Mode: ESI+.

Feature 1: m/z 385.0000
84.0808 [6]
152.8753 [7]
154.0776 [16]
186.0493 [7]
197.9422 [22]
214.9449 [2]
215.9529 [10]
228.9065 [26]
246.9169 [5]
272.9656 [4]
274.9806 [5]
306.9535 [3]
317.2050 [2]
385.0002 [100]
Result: Likely inorganic or metal-containing ion. Estimated probability 0.80. Retention time: 4.9 min.

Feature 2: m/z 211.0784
95.0854 [6] C7H11+
98.9841 [100]
105.0334 [42] C7H5O+
109.1010 [8] C8H13+
131.0854 [9] C10H11+ (CH4O2S lost)
135.0802 [8] C9H11O+ (C2H4OS lost)
137.0596 [21] C8H9O2+ (C3H6S lost)
149.0597 [7] C9H9O2+ (C2H6S lost)
149.0957 [11] C10H13O+ (CH2OS lost)
163.0754 [11] C10H11O2+ (CH4S lost)
165.0909 [28] C10H13O2+ (CH2S lost)
169.0316 [18] C8H9O2S+ (C3H6 lost)
177.0909 [17] C11H13O2+ (H2S lost)
211.0787 [21] C11H15O2S+ (precursor)
Result: Ion C11H15O2S+, likely [M+H]+ of C11H14O2S; structure open. Estimated probability 0.88. Retention time: 5.1 min.
Chance of each structure for C11H14O2S [M+H]+: Lopac-T-9567, C=CC(C)=CC1(C)SC(=O)C(C)=C1O (0.14); not listed (0.86)

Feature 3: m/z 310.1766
84.0806 [1] C5H10N+
97.0282 [1] C5H5O2+
115.0390 [3] C6H6NNa+•
140.9944 [2]
194.1252 [1]
214.1584 [1] C15H20N+ (C3H5NaO2 lost)
221.1169 [3] C14H16NNa+•
222.1210 [8]
237.1121 [11] C14H16NNaO+•
242.1908 [4] C17H24N+ (CHNaO2 lost)
253.1437 [1] C15H20NNaO+•
254.1463 [3]
269.1938 [1]
310.1768 [100] C18H25NNaO2+ (precursor)
Result: Tentative composition C18H25NNaO2+. Another ion of the same compound would help confirm this. Estimated probability 0.88. Retention time: 4.9 min.

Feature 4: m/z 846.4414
107.0853 [6] C8H11+
119.0854 [100] C9H11+
135.0802 [27] C9H11O+
281.1372 [5] C15H21O5+
415.2110 [21] C24H31O6+
Result: Tentatively Dimethyldibenzylidene sorbitol, Cc1ccc(C2OC3COC(c4ccc(C)c(C)c4)OC3C(C(O)CO)O2)cc1C or a related isomer (C24H30O6, [2M+NH4]+). Another ion of the same compound would help confirm this. Estimated probability 0.51. Retention time: 4.5 min.

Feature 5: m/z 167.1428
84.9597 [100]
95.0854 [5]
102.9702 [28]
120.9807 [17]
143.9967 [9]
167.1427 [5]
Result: Composition C11H19O+; not identified further. Some main peaks are unassigned, so the spectrum may be mixed. Retention time: 4.6 min.

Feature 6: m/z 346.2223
113.0596 [100] C6H9O2+
127.0752 [25] C7H11O2+
141.0908 [51] C8H13O2+
Result: Ion C17H32NO6+, likely [M+NH4]+ of C17H28O6; structure open. Estimated probability 0.90. Retention time: 5.1 min.

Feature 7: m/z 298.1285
88.0215 [34] C3H6NS+
116.0527 [100] C5H10NS+
148.0248 [6] C5H10NS2+
298.1285 [10] C15H24NOS2+ (precursor)
Result: Tentative composition C15H24NOS2+. Estimated probability 0.51. Retention time: 5.2 min.

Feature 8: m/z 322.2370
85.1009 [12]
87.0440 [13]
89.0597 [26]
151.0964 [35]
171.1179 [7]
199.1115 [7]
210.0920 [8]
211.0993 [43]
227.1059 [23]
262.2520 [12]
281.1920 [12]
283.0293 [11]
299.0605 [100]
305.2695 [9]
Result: Likely siloxane background ion. Estimated probability 0.95. Retention time: 5.2 min.

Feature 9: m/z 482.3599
86.0964 [10] C5H12N+
104.1068 [100] C5H14NO+
124.9997 [6] C2H6O4P+
184.0731 [14] C5H15NO4P+
482.3596 [23] C24H53NO6P+ (precursor)
Result: Probably LPC O-16:0, C24H52NO6P, as [M+H]+. Estimated probability 0.84. Retention time: 5.1 min.

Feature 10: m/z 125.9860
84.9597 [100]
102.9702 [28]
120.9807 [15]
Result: Reads as calcium adduct ion (CaC3H4NO2+). Estimated probability 0.65. Retention time: 4.9 min.

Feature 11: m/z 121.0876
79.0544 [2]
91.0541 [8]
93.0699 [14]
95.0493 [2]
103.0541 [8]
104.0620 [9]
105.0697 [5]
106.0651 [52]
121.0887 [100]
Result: Neutral losses: NH3 to 104.0620. Fragments with one fitting formula: 106.0651 C7H8N+, 105.0697 C8H9+, 93.0699 C7H9+, 91.0541 C7H7+. Often a marker: 91.0541 (benzyl or tropylium); isomers are possible. Retention time: 4.3 min.

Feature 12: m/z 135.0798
91.0542 [10] C7H7+ (C2H4O lost)
105.0699 [11] C8H9+ (CH2O lost)
107.0855 [100] C8H11+ (CO lost)
109.0647 [5] C7H9O+ (C2H2 lost)
135.0803 [12] C9H11O+ (precursor)
Result: Ion C9H11O+, likely [M+H]+ of C9H10O; structure open. Estimated probability 0.88. Retention time: 4.5 min.
Chance of each structure for C9H10O [M+H]+: 3,4-Dimethylbenzaldehyde, Cc1ccc(C=O)cc1C (0.15); 2,4-Dimethylbenzaldehyde, Cc1ccc(C=O)c(C)c1 (0.07); 3,5-Dimethylbenzaldehyde, Cc1cc(C)cc(C=O)c1 (0.04); not listed (0.74)

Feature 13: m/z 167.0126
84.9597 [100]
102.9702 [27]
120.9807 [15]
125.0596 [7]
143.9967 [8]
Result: Likely inorganic or metal-containing ion. Estimated probability 0.80. Retention time: 4.3 min.

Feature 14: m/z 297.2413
95.0854 [16] C7H11+
107.0853 [10] C8H11+
109.1010 [52] C8H13+
121.1010 [12] C9H13+
123.1166 [14] C9H15+
137.0959 [25] C9H13O+
139.1114 [11] C9H15O+
149.1324 [23] C11H17+
185.0723 [45]
203.1790 [9] C15H23+ (C3H10O3 lost)
233.2260 [13] C17H29+ (CH2O2 + H2O lost)
241.1348 [100]
261.2208 [10] C18H29O+ (2 H2O lost)
279.2312 [59] C18H31O2+ (H2O lost)
Result: Composition C18H33O3+; not identified further. Estimated probability 1.00. Retention time: 5.0 min.

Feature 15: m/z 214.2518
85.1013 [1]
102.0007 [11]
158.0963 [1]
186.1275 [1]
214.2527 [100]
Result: Tentative composition C14H32N+. Retention time: 4.3 min.

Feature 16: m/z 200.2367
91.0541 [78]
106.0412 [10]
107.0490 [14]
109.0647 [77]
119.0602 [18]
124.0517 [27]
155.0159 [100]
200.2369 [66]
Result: Tentative composition C13H30N+. Some main peaks are unassigned, so the spectrum may be mixed. Retention time: 4.2 min.

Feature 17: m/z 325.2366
81.0699 [8] C6H9+
99.0802 [9] C6H11O+
153.0547 [8] C8H9O3+
165.1273 [31] C11H17O+
181.1584 [11] C12H21O+
209.1170 [100] C12H17O3+
237.1118 [87]
261.2206 [15] C18H29O+ (CH2O2 + H2O lost)
269.1375 [18]
280.1983 [26]
289.2153 [32] C19H29O2+ (2 H2O lost)
293.1745 [13]
307.2260 [70] C19H31O3+ (H2O lost)
325.2347 [7] C19H33O4+ (precursor)
Result: Ion C19H33O4+, likely [M+H]+ of C19H32O4; structure open. Estimated probability 0.79. Retention time: 5.0 min.

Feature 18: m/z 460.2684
113.0596 [16] C6H9O2+
119.0854 [12] C9H11+
131.0701 [5] C6H11O3+
133.0647 [100] C9H9O+
263.1273 [13] C15H19O4+
281.1378 [21] C15H21O5+
Result: Tentative composition C26H38NO6+. Estimated probability 0.84. Retention time: 4.8 min.

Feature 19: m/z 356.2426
90.9767 [4]
209.1171 [68] C12H17O3+
237.1120 [100]
269.1377 [43] C14H21O5+ (C5H13N lost)
293.1741 [19] C17H25O4+ (C2H9NO lost)
325.2005 [42] C18H29O5+ (CH5N lost)
Result: Ion C19H34NO5+, likely [M+NH4]+ of C19H30O5; structure open. This scan alone may not settle the call. Estimated probability 0.71. Retention time: 4.9 min.

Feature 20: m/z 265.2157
95.0854 [20] C7H11+
107.0854 [25] C8H11+
119.0854 [15] C9H11+
125.0960 [13] C8H13O+
133.1010 [17] C10H13+
137.1323 [11] C10H17+
141.0908 [15] C8H13O2+
147.1166 [27] C11H15+
159.1167 [100]
173.1323 [53]
189.1636 [47] C14H21+ (C3H8O2 lost)
229.1949 [100] C17H25+ (2 H2O lost)
247.2053 [34] C17H27O+ (H2O lost)
265.2153 [36] C17H29O2+ (precursor)
Result: Composition C17H29O2+; not identified further. Estimated probability 0.99. Retention time: 5.0 min.

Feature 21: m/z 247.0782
91.0541 [37] C7H7+ (*c1ccc(C)cc1)
95.0490 [4] C6H7O+
109.0647 [52] C7H9O+
119.0602 [20]
124.0867 [6]
155.0160 [100] C7H7O2S+ (*S(=O)(=O)c1ccc(C)cc1)
247.0784 [92] C14H15O2S+ (precursor)
Result: [M+H]+ of C14H14O2S, probably 1-methyl-4-(4-methylphenyl)sulfonylbenzene, Cc1ccc(S(=O)(=O)c2ccc(C)cc2)cc1. Class: Benzene and substituted derivatives. Estimated probability 0.73. Retention time: 4.5 min.
Chance of each structure for C14H14O2S [M+H]+: 1-methyl-4-(4-methylphenyl)sulfonylbenzene, Cc1ccc(S(=O)(=O)c2ccc(C)cc2)cc1 (0.73); not listed (0.27)

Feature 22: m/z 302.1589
81.0700 [11] C6H9+
83.0492 [38] C5H7O+
84.0444 [18] C4H6NO+
86.0600 [7] C4H8NO+
88.0757 [13] C4H10NO+
106.0862 [13] C4H12NO2+
107.0854 [8] C8H11+
115.0390 [7] C5H7O3+
122.1090 [9]
123.1167 [100] C9H15+
125.0960 [11] C8H13O+
197.0956 [7]
225.0908 [11]
284.2939 [14]
Result: Tentative composition C14H24NO6+. Estimated probability 0.53. Retention time: 4.5 min.

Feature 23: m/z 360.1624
97.0629 [4]
115.0733 [6]
163.1458 [4]
220.0795 [4] C12H14NOS+
248.1097 [4] C14H18NOS+
284.0742 [5]
286.1256 [10] C17H20NOS+ (C3H6O2 lost)
296.2001 [42] C20H26NO+ (O2S lost)
314.1569 [4] C19H24NOS+ (CH2O2 lost)
342.1520 [89] C20H24NO2S+ (H2O lost)
360.1629 [100] C20H26NO3S+ (precursor)
Result: Ion C20H26NO3S+, likely [M+H]+ of C20H25NO3S; structure open. Estimated probability 0.85. Retention time: 5.0 min.

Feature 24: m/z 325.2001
111.0437 [5] C6H7O2+
153.0543 [9] C8H9O3+
181.0490 [5] C9H9O4+
191.1061 [5] C12H15O2+
209.1167 [100] C12H17O3+
237.1115 [79] C13H17O4+ (C5H12O lost)
269.1375 [16] C14H21O5+ (C4H8 lost)
293.1736 [7] C17H25O4+ (CH4O lost)
325.2003 [4] C18H29O5+ (precursor)
Result: Ion C18H29O5+, likely [M+H]+ of C18H28O5; structure open. Estimated probability 0.84. Retention time: 4.8 min.

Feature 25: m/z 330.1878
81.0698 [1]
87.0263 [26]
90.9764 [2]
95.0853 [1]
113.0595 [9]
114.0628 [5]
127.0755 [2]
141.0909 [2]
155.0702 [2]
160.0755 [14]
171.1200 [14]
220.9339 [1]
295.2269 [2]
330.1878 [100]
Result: Tentative formulas, best first: C20H28NOS+ (score 0.18, explains 52%). Fragments with one fitting formula: 127.0755 C7H11O2+, 113.0595 C6H9O2+, 95.0853 C7H11+, 81.0698 C6H9+. Retention time: 4.7 min.

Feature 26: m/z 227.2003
81.0699 [11] C6H9+
83.0856 [11] C6H11+
90.9766 [100]
95.0854 [41] C7H11+
107.0854 [16] C8H11+
109.1011 [42] C8H13+
121.1010 [25] C9H13+
123.1166 [20] C9H15+
135.1167 [25]
149.1324 [27] C11H17+ (C3H10O2 lost)
151.1480 [39] C11H19+ (C3H8O2 lost)
158.9640 [9]
191.1792 [39] C14H23+ (2 H2O lost)
199.1021 [20]
Result: Ion C14H27O2+, likely [M+H]+ of C14H26O2; structure open. Estimated probability 0.96. Retention time: 4.5 min.

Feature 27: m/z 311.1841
153.0544 [9] C8H9O3+
181.0496 [5] C9H9O4+
209.1169 [100] C12H17O3+
237.1118 [99] C13H17O4+ (C4H10O lost)
255.1222 [20] C13H19O5+ (C4H8 lost)
293.1743 [10] C17H25O4+ (H2O lost)
311.1836 [12] C17H27O5+ (precursor)
Result: Ion C17H27O5+, likely [M+H]+ of C17H26O5; structure open. Estimated probability 0.83. Retention time: 4.2 min.

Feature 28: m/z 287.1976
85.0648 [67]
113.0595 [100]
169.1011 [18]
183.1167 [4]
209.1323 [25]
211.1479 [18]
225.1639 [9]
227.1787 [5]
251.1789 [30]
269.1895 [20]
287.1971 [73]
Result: Tentative formulas, best first: C17H28NaO2+ (score 0.16, explains 56%). Fragments with one fitting formula: 113.0595 C6H9O2+, 85.0648 C5H9O+. Retention time: 5.0 min.

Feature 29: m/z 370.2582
209.1170 [61] C12H17O3+
220.0789 [15]
237.1119 [100]
269.1379 [45] C14H21O5+
293.1741 [28] C17H25O4+ (C3H11NO lost)
325.2005 [58] C18H29O5+ (C2H7N lost)
Result: Composition C20H36NO5+; not identified further. This scan alone may not settle the call. Estimated probability 0.94. Retention time: 4.9 min.
Chance of each structure for C20H32O5 [M+NH4]+: PGI2, CCCCCC(O)C=CC1C(O)CC2OC(=CCCCC(=O)O)CC21 (0.14); Prostaglandin E2, CCCCCC(O)C=CC1C(O)CC(=O)C1CC=CCCCC(=O)O (0.09); CC(C)(C)OC(=O)OC12CC3CC(C1)CC(C(=O)OC(C)(C)C)(C3)C2 (0.03); not listed (0.74)

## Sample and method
Sample origin: Homo sapiens
Acquired on: Q Exactive
Extract: methanol-water (1:1)
Material: tooth powder
Clinical group: no disease reported
Method: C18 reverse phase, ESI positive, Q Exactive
Project: phase2 1000 teeth
